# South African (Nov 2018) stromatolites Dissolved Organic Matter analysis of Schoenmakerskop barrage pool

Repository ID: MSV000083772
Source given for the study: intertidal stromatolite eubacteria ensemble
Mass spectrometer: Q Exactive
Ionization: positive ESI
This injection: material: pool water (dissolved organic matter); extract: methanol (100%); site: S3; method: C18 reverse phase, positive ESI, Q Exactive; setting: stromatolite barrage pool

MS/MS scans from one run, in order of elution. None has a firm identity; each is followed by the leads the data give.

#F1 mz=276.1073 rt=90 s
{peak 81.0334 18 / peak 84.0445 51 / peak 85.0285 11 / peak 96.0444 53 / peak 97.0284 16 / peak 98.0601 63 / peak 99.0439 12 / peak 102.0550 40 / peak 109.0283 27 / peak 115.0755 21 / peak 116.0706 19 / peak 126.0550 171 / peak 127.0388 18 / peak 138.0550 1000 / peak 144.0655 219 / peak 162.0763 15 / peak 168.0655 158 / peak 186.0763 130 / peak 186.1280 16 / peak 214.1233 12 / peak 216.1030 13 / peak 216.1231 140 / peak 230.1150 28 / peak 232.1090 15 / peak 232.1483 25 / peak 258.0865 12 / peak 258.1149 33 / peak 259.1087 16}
[M+H-H2O]+ of C11H19NO8, probably N-Acetylmuramic Acid, CC(=O)NC1C(O)OC(CO)C(O)C1OC(C)C(=O)O. Class: Organooxygen compounds. Estimated probability 0.76.
Peak formulas, by exact mass: m/z 186.0763 C8H12NO4+ loss of C3H6O3 | m/z 168.0655 C8H10NO3+ | m/z 144.0655 C6H10NO3+ | m/z 138.0550 C7H8NO2+ | m/z 126.0550 C6H8NO2+ | m/z 102.0550 C4H8NO2+ | m/z 98.0601 C5H8NO+ | m/z 96.0444 C5H6NO+ | m/z 84.0445 C4H6NO+
Structure candidates, most likely first: N-Acetylmuramic Acid, CC(=O)NC1C(O)OC(CO)C(O)C1OC(C)C(=O)O as [M+H-H2O]+: 0.76 | CC(O)=NC1C2OCC(O2)C(O)C1OC(C)C(=O)O as [M+H]+: 0.13 | none of these: 0.11

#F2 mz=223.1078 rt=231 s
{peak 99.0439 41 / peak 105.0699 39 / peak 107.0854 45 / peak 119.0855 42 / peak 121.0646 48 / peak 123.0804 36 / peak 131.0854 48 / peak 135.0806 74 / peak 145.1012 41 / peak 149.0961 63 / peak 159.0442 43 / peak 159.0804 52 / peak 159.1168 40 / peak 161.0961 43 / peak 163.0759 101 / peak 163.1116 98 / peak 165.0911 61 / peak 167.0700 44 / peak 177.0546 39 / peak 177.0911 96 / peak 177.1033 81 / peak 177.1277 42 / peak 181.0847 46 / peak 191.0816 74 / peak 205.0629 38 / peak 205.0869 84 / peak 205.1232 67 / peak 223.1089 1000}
Ion C11H15N2O3+, likely [M+H]+ of C11H14N2O3; structure open. Estimated probability 0.77.
Peak formulas, by exact mass: m/z 223.1089 C11H15N2O3+ precursor | m/z 191.0816 C10H11N2O2+ loss of CH4O | m/z 177.0546 C10H9O3+ loss of CH6N2 | m/z 167.0700 C9H11O3+ loss of C2H4N2 | m/z 165.0911 C10H13O2+ loss of CH2N2O | m/z 163.0759 C10H11O2+ loss of CH4N2O | m/z 159.0442 C10H7O2+ loss of CH8N2O | m/z 149.0961 C10H13O+ loss of CH2N2O2 | m/z 135.0806 C9H11O+ loss of C2H4N2O2 | m/z 131.0854 C10H11+ loss of CH4N2O3 | m/z 123.0804 C8H11O+ | m/z 121.0646 C8H9O+ | m/z 119.0855 C9H11+ | m/z 107.0854 C8H11+ | m/z 105.0699 C8H9+ | m/z 99.0439 C5H7O2+

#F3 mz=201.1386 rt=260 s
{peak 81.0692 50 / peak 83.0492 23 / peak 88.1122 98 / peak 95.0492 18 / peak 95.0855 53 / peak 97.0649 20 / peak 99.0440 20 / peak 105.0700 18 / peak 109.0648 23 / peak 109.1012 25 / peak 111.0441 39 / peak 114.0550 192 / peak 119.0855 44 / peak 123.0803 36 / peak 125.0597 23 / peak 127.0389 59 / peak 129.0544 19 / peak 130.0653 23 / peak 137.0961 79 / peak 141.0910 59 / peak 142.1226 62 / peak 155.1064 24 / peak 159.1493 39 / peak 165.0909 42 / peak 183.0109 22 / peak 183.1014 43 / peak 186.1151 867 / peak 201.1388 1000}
Ion C13H17N2+, likely [M+H]+ of C13H16N2; structure open. Estimated probability 0.89.
Peak formulas, by exact mass: m/z 201.1388 C13H17N2+ precursor | m/z 186.1151 C12H14N2+• | m/z 119.0855 C9H11+ loss of C4H6N2 | m/z 95.0855 C7H11+ | m/z 81.0692 C6H9+

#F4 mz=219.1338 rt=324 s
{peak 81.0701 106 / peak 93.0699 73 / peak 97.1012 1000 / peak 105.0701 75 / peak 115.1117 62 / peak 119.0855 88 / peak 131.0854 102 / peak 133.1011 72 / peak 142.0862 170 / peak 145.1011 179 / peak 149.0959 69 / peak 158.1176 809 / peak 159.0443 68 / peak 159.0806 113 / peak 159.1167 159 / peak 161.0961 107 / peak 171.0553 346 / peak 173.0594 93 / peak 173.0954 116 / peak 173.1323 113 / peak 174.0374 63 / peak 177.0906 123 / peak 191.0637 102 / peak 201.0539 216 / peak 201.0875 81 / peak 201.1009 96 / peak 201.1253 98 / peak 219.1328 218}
[M+H]+ of C9H18N2O4; a weak lead is Meprobamate, CCCC(C)(COC(N)=O)COC(N)=O or something close to it. Estimated probability 0.69.
Peak formulas, by exact mass: m/z 219.1328 C9H19N2O4+ precursor | m/z 158.1176 C8H16NO2+ loss of CH3NO2 | m/z 142.0862 C7H12NO2+ loss of C2H7NO2 | m/z 115.1117 C7H15O+ | m/z 105.0701 C8H9+ | m/z 97.1012 C7H13+ | m/z 93.0699 C7H9+ | m/z 81.0701 C6H9+
Structure candidates for C9H18N2O4 [M+H]+, most likely first: Meprobamate, CCCC(C)(COC(N)=O)COC(N)=O: 0.25 | none of these: 0.75

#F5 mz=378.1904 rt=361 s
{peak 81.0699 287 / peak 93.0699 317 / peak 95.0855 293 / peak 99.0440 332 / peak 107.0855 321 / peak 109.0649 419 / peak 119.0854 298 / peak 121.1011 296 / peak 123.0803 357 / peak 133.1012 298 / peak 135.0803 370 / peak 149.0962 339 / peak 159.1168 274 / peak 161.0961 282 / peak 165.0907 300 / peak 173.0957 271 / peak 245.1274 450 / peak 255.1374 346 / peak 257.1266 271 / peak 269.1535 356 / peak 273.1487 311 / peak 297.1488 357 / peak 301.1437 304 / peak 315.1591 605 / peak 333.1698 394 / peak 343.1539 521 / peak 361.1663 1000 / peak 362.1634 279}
Tentative composition C20H28NO6+. Estimated probability 0.81.
Peak formulas, by exact mass: m/z 343.1539 C20H23O5+ loss of H2O + NH3 | m/z 333.1698 C19H25O5+ loss of CH3NO | m/z 315.1591 C19H23O4+ loss of CH5NO2 | m/z 301.1437 C18H21O4+ loss of C2H7NO2 | m/z 297.1488 C19H21O3+ loss of CH7NO3 | m/z 273.1487 C17H21O3+ | m/z 269.1535 C18H21O2+ | m/z 257.1266 C12H19NO5+• | m/z 255.1374 C17H19O2+ | m/z 173.0957 C12H13O+ | m/z 165.0907 C10H13O2+ | m/z 161.0961 C11H13O+ | m/z 159.1168 C12H15+ | m/z 149.0962 C10H13O+ | m/z 135.0803 C9H11O+ | m/z 133.1012 C10H13+ | m/z 123.0803 C8H11O+ | m/z 119.0854 C9H11+ | m/z 109.0649 C7H9O+ | m/z 107.0855 C8H11+ | m/z 99.0440 C5H7O2+ | m/z 95.0855 C7H11+ | m/z 93.0699 C7H9+ | m/z 81.0699 C6H9+

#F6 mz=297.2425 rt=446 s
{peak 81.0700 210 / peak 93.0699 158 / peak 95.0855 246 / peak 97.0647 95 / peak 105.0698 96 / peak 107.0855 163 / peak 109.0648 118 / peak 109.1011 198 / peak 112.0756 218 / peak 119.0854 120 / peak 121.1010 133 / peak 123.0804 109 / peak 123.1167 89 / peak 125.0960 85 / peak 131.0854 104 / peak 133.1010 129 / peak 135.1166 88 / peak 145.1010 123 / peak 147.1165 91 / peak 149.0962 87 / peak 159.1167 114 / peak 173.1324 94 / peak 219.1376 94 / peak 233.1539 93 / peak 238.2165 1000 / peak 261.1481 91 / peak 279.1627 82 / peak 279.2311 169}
The ion is C18H33O3+. Estimated probability 1.00.
Peak formulas, by exact mass: m/z 279.2311 C18H31O2+ loss of H2O | m/z 159.1167 C12H15+ | m/z 149.0962 C10H13O+ | m/z 147.1165 C11H15+ | m/z 145.1010 C11H13+ | m/z 135.1166 C10H15+ | m/z 133.1010 C10H13+ | m/z 131.0854 C10H11+ | m/z 125.0960 C8H13O+ | m/z 123.1167 C9H15+ | m/z 123.0804 C8H11O+ | m/z 119.0854 C9H11+ | m/z 109.1011 C8H13+ | m/z 109.0648 C7H9O+ | m/z 107.0855 C8H11+ | m/z 105.0698 C8H9+ | m/z 97.0647 C6H9O+ | m/z 95.0855 C7H11+ | m/z 93.0699 C7H9+ | m/z 81.0700 C6H9+

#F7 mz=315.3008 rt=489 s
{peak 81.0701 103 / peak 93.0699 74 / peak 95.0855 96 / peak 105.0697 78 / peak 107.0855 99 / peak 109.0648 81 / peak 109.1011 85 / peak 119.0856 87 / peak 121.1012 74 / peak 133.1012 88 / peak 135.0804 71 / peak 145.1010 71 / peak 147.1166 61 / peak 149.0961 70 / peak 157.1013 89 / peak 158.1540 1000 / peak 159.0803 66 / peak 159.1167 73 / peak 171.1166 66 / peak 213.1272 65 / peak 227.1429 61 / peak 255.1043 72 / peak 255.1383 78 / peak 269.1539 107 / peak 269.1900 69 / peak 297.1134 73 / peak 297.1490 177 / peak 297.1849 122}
The ion at 158.1540 would be the monomer if this is a proton-bound dimer. Tentative formulas, best first: C18H39N2O2+ (71% of fragment height). By mass alone: 158.1540 C9H20NO+, 109.1011 C8H13+, 109.0648 C7H9O+, 107.0855 C8H11+, 105.0697 C8H9+, 95.0855 C7H11+, 93.0699 C7H9+, 81.0701 C6H9+.

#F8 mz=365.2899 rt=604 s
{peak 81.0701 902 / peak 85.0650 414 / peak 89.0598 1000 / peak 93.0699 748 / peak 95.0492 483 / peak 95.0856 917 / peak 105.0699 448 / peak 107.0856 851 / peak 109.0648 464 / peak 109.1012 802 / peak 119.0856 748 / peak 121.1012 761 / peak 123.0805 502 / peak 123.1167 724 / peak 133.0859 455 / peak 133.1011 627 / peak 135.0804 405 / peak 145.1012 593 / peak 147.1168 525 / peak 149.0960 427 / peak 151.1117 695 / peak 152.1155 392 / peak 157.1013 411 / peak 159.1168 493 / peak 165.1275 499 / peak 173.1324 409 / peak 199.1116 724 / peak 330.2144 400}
Ion C19H41O6+, likely [M+H]+ of C19H40O6; structure open. Estimated probability 0.88.
Peak formulas, by exact mass: m/z 173.1324 C13H17+ | m/z 165.1275 C11H17O+ | m/z 159.1168 C12H15+ | m/z 157.1013 C12H13+ | m/z 151.1117 C10H15O+ | m/z 149.0960 C10H13O+ | m/z 147.1168 C11H15+ | m/z 145.1012 C11H13+ | m/z 135.0804 C9H11O+ | m/z 133.1011 C10H13+ | m/z 133.0859 C6H13O3+ | m/z 123.1167 C9H15+ | m/z 123.0805 C8H11O+ | m/z 119.0856 C9H11+ | m/z 109.1012 C8H13+ | m/z 109.0648 C7H9O+ | m/z 107.0856 C8H11+ | m/z 105.0699 C8H9+ | m/z 95.0856 C7H11+ | m/z 95.0492 C6H7O+ | m/z 93.0699 C7H9+ | m/z 89.0598 C4H9O2+ | m/z 85.0650 C5H9O+ | m/z 81.0701 C6H9+

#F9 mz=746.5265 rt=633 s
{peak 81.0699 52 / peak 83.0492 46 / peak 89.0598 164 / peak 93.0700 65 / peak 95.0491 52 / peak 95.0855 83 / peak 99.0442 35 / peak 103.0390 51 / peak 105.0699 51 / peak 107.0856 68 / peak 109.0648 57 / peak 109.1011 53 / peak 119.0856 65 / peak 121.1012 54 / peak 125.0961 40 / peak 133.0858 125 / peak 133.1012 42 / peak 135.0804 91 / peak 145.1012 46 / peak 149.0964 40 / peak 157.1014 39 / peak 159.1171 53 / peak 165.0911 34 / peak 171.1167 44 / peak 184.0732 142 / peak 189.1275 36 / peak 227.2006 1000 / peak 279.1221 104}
[M+NH4]+ of C36H72O14; a weak lead is CCCCCCCCCCCC(=O)OCCOCCOCCOCCOCCOCCOCCOCCOCCOCCOCCOCCO or something close to it. Class: Fatty Acyls. This scan alone may not settle the call. Estimated probability 0.67.
Peak formulas, by exact mass: m/z 279.1221 C15H19O5+ | m/z 227.2006 C14H27O2+ | m/z 184.0732 C9H12O4+• | m/z 171.1167 C13H15+ | m/z 159.1171 C12H15+ | m/z 145.1012 C11H13+ | m/z 135.0804 C9H11O+ | m/z 133.1012 C10H13+ | m/z 133.0858 C6H13O3+ | m/z 125.0961 C8H13O+ | m/z 119.0856 C9H11+ | m/z 109.1011 C8H13+ | m/z 109.0648 C7H9O+ | m/z 107.0856 C8H11+ | m/z 105.0699 C8H9+ | m/z 103.0390 C4H7O3+ | m/z 95.0855 C7H11+ | m/z 95.0491 C6H7O+ | m/z 93.0700 C7H9+ | m/z 89.0598 C4H9O2+ | m/z 83.0492 C5H7O+ | m/z 81.0699 C6H9+
Structure candidates for C36H72O14 [M+NH4]+, most likely first: CCCCCCCCCCCC(=O)OCCOCCOCCOCCOCCOCCOCCOCCOCCOCCOCCOCCO: 0.67 | none of these: 0.33

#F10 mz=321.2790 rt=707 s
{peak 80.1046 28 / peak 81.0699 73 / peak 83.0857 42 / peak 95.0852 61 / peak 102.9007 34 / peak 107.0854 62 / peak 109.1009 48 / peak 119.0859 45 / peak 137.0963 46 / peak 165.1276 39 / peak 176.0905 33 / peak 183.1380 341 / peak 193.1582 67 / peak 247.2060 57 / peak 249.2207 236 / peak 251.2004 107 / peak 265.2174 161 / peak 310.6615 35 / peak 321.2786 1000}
Ion C21H37O2+, likely [M+H]+ of C21H36O2; structure open. Estimated probability 0.78.
Peak formulas, by exact mass: m/z 321.2786 C21H37O2+ precursor | m/z 251.2004 C16H27O2+ loss of C5H10 | m/z 249.2207 C17H29O+ loss of C4H8O | m/z 247.2060 C17H27O+ loss of C4H10O | m/z 193.1582 C13H21O+ | m/z 183.1380 C11H19O2+ | m/z 165.1276 C11H17O+ | m/z 137.0963 C9H13O+ | m/z 119.0859 C9H11+ | m/z 109.1009 C8H13+ | m/z 107.0854 C8H11+ | m/z 95.0852 C7H11+ | m/z 83.0857 C6H11+ | m/z 81.0699 C6H9+

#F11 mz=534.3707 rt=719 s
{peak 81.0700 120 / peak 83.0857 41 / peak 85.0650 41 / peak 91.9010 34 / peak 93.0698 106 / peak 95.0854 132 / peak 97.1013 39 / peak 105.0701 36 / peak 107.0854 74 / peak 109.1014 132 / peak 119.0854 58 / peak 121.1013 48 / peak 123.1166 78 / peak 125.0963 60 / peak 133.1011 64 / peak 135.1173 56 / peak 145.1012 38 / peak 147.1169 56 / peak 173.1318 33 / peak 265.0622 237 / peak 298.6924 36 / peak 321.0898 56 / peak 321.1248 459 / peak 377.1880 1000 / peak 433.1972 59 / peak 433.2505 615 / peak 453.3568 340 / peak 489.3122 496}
Tentative formulas, best first: C31H53NO4P+ (87% of fragment height). If right, neutral C31H52NO4P, [M+H]+. Under C31H53NO4P+: peaks explained: 489.3122 C29H46O4P+, 433.2505 C25H38O4P+, 377.1880 C21H30O4P+, 321.1248 C17H22O4P+, 265.0622 C13H14O4P+, 147.1169 C11H15+, 135.1173 C10H15+, 133.1011 C10H13+, 125.0963 C8H13O+, 123.1166 C9H15+, 119.0854 C9H11+, 109.1014 C8H13+, 107.0854 C8H11+, 95.0854 C7H11+, 93.0698 C7H9+, 85.0650 C5H9O+, 83.0857 C6H11+, 81.0700 C6H9+. Neutral losses: C2H7N to 489.3122.

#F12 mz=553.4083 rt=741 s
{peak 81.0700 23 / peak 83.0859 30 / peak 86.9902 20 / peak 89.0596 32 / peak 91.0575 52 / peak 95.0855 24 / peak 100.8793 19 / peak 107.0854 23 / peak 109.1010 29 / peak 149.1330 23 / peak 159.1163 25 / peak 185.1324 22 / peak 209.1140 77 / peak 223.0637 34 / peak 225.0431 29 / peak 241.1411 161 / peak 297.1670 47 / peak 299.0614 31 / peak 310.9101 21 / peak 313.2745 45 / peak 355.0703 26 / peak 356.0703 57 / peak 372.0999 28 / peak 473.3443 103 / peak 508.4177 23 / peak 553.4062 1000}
Ion C30H58NaO7+, likely [M+Na]+ of C30H58O7; structure open. This ion alone may not settle the call. Estimated probability 0.81.
Peak formulas, by exact mass: m/z 553.4062 C30H58NaO7+ precursor | m/z 473.3443 C24H50NaO7+ loss of C6H8 | m/z 313.2745 C19H37O3+ | m/z 297.1670 C14H26NaO5+ | m/z 241.1411 C11H22NaO4+ | m/z 209.1140 C10H18NaO3+ | m/z 185.1324 C14H17+ | m/z 159.1163 C12H15+ | m/z 149.1330 C11H17+ | m/z 109.1010 C8H13+ | m/z 107.0854 C8H11+ | m/z 95.0855 C7H11+ | m/z 83.0859 C6H11+ | m/z 81.0700 C6H9+

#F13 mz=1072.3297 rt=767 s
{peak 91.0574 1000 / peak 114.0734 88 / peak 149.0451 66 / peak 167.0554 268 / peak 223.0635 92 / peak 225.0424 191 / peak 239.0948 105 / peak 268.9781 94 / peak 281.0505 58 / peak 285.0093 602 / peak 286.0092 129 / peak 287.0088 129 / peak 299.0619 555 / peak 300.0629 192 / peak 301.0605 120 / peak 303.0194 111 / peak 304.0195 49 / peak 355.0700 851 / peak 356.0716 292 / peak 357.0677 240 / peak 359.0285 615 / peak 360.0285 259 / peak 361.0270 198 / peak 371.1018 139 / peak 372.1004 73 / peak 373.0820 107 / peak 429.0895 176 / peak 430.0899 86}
Likely siloxane background ion. Estimated probability 0.95.

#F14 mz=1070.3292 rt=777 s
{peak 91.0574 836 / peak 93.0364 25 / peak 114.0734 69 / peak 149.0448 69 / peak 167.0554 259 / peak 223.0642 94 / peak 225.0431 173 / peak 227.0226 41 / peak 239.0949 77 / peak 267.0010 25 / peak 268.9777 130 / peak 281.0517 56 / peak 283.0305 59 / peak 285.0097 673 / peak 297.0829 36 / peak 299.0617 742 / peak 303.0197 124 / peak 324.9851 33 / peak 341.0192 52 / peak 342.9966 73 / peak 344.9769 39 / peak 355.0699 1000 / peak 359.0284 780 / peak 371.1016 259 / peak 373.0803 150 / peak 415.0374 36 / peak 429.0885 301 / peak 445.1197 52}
Likely siloxane background ion. Estimated probability 0.95.

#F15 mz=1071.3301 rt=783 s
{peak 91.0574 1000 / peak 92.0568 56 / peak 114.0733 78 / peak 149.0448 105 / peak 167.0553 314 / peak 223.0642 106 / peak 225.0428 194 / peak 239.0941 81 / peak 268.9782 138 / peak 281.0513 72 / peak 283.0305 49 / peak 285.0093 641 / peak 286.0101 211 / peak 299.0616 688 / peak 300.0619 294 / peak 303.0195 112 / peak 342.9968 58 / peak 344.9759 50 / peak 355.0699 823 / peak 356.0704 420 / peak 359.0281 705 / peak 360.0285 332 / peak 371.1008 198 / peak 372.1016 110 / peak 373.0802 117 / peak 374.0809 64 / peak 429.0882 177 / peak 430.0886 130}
Likely siloxane background ion. Estimated probability 0.95.
